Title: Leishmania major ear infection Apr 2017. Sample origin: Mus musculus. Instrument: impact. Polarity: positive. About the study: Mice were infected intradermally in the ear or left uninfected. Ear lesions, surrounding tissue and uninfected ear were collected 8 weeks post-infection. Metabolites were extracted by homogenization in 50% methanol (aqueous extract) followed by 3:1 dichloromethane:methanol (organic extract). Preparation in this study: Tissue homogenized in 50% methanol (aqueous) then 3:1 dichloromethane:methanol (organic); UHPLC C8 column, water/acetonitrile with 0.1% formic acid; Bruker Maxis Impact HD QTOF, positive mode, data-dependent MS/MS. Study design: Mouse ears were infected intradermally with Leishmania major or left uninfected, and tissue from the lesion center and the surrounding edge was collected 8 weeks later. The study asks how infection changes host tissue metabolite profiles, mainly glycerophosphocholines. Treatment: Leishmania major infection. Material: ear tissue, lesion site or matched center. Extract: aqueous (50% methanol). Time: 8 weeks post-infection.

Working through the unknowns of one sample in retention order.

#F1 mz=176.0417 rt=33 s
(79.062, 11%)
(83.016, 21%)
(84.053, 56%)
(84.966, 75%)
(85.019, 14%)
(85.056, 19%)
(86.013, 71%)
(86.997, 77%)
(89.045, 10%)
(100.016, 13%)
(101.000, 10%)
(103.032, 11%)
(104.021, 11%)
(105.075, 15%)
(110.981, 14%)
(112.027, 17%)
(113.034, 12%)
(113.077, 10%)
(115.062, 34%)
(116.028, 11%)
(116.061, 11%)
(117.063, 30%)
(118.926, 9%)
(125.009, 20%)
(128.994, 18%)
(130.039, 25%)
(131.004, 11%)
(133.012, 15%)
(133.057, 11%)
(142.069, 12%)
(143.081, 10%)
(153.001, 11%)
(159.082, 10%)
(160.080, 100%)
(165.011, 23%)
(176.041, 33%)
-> Neutral losses: CH2O2 + H2O to 112.027. By mass alone: 113.034 C4H5N2O2+.

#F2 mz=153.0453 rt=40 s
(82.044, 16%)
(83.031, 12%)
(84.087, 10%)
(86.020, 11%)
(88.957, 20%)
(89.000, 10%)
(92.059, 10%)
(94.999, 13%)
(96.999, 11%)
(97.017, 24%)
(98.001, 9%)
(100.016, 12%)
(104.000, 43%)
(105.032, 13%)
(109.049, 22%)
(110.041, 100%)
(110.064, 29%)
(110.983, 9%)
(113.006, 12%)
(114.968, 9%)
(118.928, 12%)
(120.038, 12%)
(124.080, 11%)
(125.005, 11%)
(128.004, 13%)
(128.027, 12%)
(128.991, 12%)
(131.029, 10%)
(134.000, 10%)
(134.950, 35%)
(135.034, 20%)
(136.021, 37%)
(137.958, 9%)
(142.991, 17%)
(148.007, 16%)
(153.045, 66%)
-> Neutral losses: HNCO to 110.041.

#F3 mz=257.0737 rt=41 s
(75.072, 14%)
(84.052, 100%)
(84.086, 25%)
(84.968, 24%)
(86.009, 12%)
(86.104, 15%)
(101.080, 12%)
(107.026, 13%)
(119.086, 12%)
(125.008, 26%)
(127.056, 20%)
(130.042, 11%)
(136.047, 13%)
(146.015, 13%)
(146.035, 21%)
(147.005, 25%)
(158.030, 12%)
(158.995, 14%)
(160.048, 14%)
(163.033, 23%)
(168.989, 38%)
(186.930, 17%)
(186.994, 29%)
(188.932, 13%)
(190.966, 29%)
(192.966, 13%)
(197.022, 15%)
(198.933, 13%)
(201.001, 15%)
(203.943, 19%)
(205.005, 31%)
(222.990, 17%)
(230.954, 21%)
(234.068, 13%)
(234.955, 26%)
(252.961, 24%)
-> By mass alone: 127.056 C10H7+.

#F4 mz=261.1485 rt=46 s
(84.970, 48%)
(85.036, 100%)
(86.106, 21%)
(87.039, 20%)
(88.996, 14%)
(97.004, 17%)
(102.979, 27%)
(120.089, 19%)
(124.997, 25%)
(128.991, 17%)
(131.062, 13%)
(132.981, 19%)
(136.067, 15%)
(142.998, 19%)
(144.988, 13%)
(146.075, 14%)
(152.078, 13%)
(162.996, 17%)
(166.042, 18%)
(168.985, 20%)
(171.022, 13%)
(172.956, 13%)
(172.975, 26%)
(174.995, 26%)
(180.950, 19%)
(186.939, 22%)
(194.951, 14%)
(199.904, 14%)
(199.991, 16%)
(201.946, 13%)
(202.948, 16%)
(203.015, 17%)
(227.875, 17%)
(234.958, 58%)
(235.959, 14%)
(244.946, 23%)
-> Unknown.

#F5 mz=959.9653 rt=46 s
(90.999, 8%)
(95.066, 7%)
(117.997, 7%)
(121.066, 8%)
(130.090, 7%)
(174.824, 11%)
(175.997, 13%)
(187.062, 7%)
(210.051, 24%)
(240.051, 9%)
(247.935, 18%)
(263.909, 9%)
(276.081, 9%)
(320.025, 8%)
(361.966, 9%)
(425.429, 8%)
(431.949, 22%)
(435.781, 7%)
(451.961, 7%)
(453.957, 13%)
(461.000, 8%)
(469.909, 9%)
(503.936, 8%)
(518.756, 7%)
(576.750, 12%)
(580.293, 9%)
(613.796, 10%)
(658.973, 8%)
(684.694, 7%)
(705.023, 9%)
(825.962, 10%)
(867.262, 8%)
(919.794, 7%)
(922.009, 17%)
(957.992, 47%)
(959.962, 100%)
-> By mass alone: 121.066 C8H9O+.

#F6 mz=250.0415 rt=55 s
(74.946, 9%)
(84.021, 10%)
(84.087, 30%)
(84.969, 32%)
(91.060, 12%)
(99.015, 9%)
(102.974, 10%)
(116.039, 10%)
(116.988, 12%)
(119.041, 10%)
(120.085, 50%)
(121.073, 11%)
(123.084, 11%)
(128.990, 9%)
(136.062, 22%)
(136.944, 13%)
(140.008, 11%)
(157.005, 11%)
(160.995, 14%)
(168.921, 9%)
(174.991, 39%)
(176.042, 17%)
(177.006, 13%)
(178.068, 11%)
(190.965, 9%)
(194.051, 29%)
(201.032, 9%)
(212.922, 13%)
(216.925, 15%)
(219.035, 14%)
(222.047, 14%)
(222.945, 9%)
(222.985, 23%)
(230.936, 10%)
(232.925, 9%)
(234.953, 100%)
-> Neutral losses: CO to 222.047, C2H2O3 to 176.042.

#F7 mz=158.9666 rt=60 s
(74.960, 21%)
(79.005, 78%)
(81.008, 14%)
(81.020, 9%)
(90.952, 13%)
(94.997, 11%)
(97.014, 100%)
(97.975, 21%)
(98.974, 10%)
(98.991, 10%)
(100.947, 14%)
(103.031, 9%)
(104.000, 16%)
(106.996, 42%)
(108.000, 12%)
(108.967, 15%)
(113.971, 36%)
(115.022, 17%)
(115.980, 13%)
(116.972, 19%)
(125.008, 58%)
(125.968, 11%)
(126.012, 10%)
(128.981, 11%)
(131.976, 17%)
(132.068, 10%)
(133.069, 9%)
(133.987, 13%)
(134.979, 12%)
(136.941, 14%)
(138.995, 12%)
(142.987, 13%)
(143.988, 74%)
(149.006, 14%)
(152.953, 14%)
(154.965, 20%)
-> Reads as inorganic or metal-containing ion. A better scan would help confirm this. Estimated probability 0.77.

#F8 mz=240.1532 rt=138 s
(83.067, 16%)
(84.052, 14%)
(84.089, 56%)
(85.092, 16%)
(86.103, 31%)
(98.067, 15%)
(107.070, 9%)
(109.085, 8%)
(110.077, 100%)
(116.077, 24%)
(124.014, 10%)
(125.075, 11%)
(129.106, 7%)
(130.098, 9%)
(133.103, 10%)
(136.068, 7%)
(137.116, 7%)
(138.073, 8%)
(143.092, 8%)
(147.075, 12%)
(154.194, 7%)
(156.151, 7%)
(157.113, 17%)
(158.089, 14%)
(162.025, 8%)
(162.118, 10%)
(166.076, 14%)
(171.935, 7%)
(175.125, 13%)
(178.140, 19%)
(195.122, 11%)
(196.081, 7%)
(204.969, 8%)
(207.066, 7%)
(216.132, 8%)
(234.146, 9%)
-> By mass alone: 143.092 C5H11N4O+, 107.070 C4H11O3+.

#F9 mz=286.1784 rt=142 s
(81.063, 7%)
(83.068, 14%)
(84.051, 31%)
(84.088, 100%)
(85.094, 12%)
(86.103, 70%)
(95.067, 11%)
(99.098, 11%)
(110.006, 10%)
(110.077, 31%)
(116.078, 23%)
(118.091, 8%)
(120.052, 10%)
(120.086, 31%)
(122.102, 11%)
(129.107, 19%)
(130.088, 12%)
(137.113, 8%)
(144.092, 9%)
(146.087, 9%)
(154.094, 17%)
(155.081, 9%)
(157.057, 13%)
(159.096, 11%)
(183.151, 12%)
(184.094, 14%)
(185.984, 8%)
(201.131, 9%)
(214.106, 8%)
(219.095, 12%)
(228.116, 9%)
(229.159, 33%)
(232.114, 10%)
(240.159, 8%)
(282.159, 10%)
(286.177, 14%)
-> By mass alone: 130.088 C6H12NO2+.

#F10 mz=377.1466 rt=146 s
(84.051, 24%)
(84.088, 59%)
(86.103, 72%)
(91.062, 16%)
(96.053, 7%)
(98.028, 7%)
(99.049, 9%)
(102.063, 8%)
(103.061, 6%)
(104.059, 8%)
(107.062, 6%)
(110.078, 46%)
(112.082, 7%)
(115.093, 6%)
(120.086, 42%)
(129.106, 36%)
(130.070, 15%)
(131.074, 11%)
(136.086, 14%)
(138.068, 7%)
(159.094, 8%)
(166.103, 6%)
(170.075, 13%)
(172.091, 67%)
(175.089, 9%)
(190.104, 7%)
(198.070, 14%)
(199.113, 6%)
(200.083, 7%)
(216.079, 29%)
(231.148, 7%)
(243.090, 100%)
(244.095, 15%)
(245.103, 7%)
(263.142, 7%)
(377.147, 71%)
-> Tentatively Riboflavin, Cc1cc2nc3c(=O)[nH]c(=O)nc-3n(CC(O)C(O)C(O)CO)c2cc1C (C17H20N4O6, [M+H]+).

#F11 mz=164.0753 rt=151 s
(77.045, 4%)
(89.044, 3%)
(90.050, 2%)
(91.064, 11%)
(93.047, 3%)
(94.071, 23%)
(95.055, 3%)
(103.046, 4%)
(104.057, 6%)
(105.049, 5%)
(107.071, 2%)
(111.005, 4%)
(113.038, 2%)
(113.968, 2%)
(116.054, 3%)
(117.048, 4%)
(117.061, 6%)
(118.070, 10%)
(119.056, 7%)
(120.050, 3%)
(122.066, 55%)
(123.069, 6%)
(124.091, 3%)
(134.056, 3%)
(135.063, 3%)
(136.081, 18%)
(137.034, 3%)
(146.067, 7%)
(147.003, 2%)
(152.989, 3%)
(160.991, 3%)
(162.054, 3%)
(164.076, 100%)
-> Best ion formula, uncertain: C6H14NO2S+. This spectrum alone may not be enough to confirm it.

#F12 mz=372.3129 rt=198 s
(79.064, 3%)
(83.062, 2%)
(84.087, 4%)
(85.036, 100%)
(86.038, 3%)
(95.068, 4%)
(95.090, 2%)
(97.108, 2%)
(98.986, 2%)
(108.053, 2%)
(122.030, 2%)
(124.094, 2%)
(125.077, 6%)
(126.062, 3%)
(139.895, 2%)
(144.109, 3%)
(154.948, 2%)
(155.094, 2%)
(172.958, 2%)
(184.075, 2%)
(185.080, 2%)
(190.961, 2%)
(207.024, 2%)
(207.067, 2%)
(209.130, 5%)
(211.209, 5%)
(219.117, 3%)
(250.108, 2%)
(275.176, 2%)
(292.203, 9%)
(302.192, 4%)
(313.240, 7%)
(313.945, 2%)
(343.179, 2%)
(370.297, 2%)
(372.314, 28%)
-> Best ion formula, uncertain: C21H42NO4+. This spectrum alone may not be enough to confirm it.

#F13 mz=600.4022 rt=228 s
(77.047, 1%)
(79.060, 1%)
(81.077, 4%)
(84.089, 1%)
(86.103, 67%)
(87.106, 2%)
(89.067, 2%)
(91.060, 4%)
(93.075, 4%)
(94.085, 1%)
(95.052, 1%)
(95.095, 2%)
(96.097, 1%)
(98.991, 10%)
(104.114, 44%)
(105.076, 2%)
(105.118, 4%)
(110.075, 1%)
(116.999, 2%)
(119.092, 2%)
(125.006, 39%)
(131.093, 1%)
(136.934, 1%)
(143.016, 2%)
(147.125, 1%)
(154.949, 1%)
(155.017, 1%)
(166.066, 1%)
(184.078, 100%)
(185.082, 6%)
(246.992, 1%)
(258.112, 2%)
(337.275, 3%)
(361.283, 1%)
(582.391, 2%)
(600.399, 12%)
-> C32H59NO7P+; most likely C32H58NO7P as [M+H]+. No structure assigned. Some main peaks are unassigned, so the spectrum may be mixed.

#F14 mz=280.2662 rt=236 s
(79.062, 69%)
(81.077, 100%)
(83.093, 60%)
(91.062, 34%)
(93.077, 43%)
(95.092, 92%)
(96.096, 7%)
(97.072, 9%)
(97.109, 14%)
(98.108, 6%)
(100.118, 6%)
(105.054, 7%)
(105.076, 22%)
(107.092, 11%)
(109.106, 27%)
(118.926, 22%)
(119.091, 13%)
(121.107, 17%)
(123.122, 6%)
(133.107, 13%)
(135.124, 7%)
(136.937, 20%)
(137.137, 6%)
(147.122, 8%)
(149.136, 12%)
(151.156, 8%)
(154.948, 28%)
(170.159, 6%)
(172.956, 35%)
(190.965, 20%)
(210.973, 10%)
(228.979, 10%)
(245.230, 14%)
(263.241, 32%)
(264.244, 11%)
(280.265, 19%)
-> Neutral losses: NH3 to 263.241, H2O + NH3 to 245.230.

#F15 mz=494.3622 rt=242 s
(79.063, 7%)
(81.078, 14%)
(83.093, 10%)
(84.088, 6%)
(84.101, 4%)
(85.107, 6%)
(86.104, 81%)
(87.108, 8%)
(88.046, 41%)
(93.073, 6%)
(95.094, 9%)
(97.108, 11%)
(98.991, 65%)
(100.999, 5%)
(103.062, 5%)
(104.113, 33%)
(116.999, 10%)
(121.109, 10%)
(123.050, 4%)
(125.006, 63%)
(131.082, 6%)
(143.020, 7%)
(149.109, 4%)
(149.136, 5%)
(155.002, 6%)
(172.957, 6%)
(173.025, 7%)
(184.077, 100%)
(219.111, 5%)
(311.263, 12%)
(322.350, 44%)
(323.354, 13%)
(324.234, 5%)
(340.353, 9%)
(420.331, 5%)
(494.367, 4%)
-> Best ion formula, uncertain: C25H53NO6P+. Some main peaks are unassigned, so the spectrum may be mixed.
